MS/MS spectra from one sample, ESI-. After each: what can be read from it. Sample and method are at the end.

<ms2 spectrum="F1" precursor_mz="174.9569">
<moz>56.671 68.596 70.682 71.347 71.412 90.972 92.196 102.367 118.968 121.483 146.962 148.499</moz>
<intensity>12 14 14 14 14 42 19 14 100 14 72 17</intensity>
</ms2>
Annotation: Likely calcium adduct ion: CaC3H3O6-. (p = 0.89). Retention time: 18.2 min. Energy setting: 53.

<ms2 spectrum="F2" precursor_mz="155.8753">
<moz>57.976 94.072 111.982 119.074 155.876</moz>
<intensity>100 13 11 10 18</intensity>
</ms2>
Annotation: Likely inorganic or metal-containing ion. (p = 0.65). Retention time: 18.2 min. Energy setting: 53.

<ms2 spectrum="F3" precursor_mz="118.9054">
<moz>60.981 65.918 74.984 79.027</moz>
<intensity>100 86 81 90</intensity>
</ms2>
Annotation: Likely inorganic or metal-containing ion. (p = 0.65). Retention time: 18.6 min. Energy setting: 53.

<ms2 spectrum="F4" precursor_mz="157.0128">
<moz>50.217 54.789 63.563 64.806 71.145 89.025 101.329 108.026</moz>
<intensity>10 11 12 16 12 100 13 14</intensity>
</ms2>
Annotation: Best ion formula, uncertain: C5H2N4NaO-. Another ion of the same compound would help confirm this. Much of the strong signal is not assigned to this ion. Retention time: 18.3 min. Energy setting: 53.

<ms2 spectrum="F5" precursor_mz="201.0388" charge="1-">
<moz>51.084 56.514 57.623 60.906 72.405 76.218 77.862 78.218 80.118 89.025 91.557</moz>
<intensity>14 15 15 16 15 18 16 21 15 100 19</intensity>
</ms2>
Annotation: Best ion formula, uncertain: C7H6N4NaO2-. Another ion of the same compound would help confirm this. Much of the strong signal is not assigned to this ion. Retention time: 18.7 min. Energy setting: 53.

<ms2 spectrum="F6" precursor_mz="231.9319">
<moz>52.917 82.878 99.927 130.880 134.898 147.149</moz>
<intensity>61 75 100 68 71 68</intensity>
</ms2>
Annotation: Likely inorganic or metal-containing ion. (p = 0.65). Retention time: 18.2 min. Energy setting: 53.

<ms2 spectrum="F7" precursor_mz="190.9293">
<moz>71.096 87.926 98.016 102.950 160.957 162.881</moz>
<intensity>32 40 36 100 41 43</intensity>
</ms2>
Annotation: Likely inorganic or metal-containing ion. (p = 0.65). Retention time: 18.3 min. Energy setting: 53.

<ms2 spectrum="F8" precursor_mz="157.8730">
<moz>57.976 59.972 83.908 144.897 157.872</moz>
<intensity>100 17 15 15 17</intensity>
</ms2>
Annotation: Likely inorganic or metal-containing ion. (p = 0.65). Retention time: 18.6 min. Energy setting: 53.

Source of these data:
Organism or sample type: Rattus norvegicus
Instrument: Thermo Q Exactive Orbitrap
Study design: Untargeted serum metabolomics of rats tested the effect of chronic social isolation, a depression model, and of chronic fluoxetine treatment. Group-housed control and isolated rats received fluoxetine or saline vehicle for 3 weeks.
Preparation in this study: Serum (100 µL) extracted with cold methanol/acetone/acetonitrile (1:1:1), dried, reconstituted in methanol/acetonitrile; ZIC-HILIC LC-HRMS on Q Exactive Orbitrap, data-dependent MS2, Compound Discoverer.
Health: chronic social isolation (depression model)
Treatment: vehicle (saline)
Material: serum
Time: 3 weeks treatment
Project: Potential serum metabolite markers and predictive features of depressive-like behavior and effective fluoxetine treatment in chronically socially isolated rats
